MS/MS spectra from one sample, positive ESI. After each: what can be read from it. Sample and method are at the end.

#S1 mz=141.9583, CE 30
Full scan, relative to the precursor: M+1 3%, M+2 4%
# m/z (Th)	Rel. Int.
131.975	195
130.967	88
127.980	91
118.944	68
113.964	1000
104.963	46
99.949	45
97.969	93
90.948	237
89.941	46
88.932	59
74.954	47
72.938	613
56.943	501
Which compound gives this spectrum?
Reads as inorganic or metal-containing ion. Eluted at 876 s.

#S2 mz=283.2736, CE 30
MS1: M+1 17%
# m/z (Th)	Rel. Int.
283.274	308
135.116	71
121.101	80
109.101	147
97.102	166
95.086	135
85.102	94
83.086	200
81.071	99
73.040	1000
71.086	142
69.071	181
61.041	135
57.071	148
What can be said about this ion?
C17H35N2O+; most likely C17H34N2O as [M+H]+. No structure assigned. Eluted at 876 s.
Peak assignments: m/z 57.071 C4H9+ | m/z 69.071 C5H9+ | m/z 71.086 C5H11+ | m/z 73.040 C2H5N2O+ | m/z 81.071 C6H9+ | m/z 83.086 C6H11+ | m/z 85.102 C6H13+ | m/z 95.086 C7H11+ | m/z 97.102 C7H13+ | m/z 109.101 C8H13+ | m/z 121.101 C9H13+ | m/z 283.274 C17H35N2O+ (precursor)
Possible structures for C17H34N2O [M+H]+ (probability): 46% [(Z)-hexadec-7-enyl]urea, CCCCCCCCC=CCCCCCCNC(N)=O | 54% other

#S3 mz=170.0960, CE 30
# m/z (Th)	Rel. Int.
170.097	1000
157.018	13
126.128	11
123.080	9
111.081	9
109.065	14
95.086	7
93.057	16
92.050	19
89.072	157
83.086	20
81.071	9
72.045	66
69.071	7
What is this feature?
The ion is C12H12N+. Eluted at 876 s.

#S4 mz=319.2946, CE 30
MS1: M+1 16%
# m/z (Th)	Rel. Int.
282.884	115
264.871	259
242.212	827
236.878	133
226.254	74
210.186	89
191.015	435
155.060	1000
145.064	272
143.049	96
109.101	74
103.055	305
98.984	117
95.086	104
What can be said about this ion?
Low-mass fragments fit 109.101 C8H13+, 103.055 C8H7+, 95.086 C7H11+. Eluted at 877 s.

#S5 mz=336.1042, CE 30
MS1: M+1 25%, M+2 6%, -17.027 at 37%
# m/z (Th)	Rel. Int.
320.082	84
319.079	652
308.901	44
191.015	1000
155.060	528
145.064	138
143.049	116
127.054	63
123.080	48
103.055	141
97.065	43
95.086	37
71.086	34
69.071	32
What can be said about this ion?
C20H18NO2S+; most likely C20H14O2S as [M+NH4]+. No structure assigned. Eluted at 877 s.

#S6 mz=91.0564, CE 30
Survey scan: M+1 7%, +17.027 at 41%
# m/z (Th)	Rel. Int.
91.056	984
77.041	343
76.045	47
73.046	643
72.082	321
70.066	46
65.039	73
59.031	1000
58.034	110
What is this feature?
Losses from the precursor: H2O to 73.046, CH4O to 59.031. Eluted at 877 s.

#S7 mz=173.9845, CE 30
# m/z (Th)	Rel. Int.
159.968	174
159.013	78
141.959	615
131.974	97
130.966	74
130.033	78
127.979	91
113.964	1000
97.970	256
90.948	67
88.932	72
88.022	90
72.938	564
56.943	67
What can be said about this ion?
Reads as inorganic or metal-containing ion. Eluted at 878 s.

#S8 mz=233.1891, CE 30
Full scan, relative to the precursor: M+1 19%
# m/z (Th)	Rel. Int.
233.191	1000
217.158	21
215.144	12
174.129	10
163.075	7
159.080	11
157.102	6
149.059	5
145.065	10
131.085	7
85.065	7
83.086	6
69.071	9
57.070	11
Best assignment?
Best ion formula, uncertain: C16H25O+. Eluted at 878 s.

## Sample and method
Source: Homo sapiens
Acquired on: Agilent 6545 QTOF
Run details: genotype: control (empty vector); extract: 80% methanol; material: breast cancer cells; strain: MDA-MB-231; chromatography: Reversed phase; Agilent InfityLab Poroshell 120 SB-C18 (100 x 2.1mm, 2.7um)
Dataset: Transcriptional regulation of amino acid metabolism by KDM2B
